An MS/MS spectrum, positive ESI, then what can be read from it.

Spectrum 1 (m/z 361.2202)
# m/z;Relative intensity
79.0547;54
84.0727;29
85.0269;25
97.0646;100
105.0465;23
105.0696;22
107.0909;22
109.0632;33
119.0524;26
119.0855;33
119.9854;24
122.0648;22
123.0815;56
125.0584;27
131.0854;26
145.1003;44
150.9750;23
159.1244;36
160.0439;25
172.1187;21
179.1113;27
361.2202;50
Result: No confident formula. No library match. tR 2.4 min.

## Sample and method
Organism: Mus musculus
Acquired on: maXis
Study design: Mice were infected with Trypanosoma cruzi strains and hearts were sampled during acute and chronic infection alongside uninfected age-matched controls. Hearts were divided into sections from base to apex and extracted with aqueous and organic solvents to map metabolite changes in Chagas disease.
Material: heart tissue
Health: uninfected control
Title: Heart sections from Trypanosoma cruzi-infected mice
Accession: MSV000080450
